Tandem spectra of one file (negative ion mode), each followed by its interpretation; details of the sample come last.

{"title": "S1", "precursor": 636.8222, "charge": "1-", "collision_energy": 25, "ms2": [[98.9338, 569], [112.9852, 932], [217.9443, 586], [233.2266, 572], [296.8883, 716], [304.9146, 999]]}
Reads as inorganic or metal-containing ion. tR 0.7 min.

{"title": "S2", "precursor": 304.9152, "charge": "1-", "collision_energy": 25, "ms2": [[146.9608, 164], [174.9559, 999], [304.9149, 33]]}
Reads as inorganic or metal-containing ion. A better scan would help confirm this. tR 0.7 min.

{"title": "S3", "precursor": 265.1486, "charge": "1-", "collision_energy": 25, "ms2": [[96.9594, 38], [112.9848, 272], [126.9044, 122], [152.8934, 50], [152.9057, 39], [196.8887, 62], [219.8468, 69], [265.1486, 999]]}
Reads as inorganic or metal-containing ion. tR 0.7 min.

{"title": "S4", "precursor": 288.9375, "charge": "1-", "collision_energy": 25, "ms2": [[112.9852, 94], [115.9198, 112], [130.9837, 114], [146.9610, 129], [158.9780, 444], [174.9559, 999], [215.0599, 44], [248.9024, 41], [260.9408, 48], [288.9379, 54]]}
Reads as inorganic or metal-containing ion. tR 0.7 min.

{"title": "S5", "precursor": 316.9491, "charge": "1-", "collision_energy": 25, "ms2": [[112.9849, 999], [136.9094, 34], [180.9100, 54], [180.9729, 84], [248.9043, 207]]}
Reads as inorganic or metal-containing ion. tR 0.7 min.

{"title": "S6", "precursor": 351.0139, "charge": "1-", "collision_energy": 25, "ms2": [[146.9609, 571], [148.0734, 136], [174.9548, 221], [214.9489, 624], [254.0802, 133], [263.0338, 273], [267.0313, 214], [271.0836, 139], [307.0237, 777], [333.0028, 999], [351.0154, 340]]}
Likely formula C16H10O8 ([M+Na-2H]-, ion C16H8NaO8-). Likely class: Carboxylic acids and derivatives. This ion alone may not settle the call. tR 0.6 min.
Assigned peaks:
  263.0338: C14H8NaO4- loss of C2O4
  307.0237: C15H8NaO6- loss of CO2
  351.0154: C16H8NaO8- precursor

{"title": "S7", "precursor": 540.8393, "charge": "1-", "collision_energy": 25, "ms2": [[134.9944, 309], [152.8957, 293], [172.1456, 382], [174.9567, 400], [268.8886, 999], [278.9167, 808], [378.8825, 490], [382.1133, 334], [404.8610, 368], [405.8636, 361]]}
Reads as inorganic or metal-containing ion. tR 0.7 min.

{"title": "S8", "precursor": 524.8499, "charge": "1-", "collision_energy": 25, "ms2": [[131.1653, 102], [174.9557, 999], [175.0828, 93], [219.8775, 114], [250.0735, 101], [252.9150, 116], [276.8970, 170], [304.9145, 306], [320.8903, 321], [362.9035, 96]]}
Reads as inorganic or metal-containing ion. tR 0.6 min.

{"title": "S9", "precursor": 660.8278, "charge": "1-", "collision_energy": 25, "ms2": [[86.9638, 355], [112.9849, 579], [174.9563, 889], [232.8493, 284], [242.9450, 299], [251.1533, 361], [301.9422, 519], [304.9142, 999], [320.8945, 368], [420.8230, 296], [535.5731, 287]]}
Reads as inorganic or metal-containing ion. tR 0.7 min.

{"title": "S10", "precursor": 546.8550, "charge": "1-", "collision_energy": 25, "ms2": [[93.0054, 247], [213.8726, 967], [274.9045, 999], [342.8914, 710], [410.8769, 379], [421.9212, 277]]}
Reads as inorganic or metal-containing ion. tR 0.7 min.

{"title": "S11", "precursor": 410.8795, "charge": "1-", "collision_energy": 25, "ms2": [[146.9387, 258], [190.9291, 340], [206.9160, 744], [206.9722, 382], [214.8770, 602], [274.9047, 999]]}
Reads as inorganic or metal-containing ion. tR 0.6 min.

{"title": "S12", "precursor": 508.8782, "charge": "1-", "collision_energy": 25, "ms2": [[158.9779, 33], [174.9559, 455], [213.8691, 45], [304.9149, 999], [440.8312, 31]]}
Reads as inorganic or metal-containing ion. tR 0.7 min.

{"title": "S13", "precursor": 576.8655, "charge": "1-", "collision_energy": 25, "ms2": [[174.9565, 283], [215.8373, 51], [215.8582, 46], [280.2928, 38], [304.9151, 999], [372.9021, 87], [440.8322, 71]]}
Reads as inorganic or metal-containing ion. tR 0.7 min.

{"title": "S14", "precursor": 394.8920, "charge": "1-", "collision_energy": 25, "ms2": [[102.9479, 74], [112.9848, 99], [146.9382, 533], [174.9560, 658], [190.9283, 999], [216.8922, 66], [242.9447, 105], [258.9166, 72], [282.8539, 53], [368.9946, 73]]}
Reads as inorganic or metal-containing ion. tR 0.7 min.

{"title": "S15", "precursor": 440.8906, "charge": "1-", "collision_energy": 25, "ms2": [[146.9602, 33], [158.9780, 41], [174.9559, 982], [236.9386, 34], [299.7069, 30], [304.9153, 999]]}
Reads as inorganic or metal-containing ion. A better scan would help confirm this. tR 0.6 min.

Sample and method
Species: Homo sapiens
Acquired on: ABI Sciex 6600 TripleTOF
Genotype: wild type
Strain: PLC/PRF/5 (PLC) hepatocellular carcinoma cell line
Material: Cultured cells
Sample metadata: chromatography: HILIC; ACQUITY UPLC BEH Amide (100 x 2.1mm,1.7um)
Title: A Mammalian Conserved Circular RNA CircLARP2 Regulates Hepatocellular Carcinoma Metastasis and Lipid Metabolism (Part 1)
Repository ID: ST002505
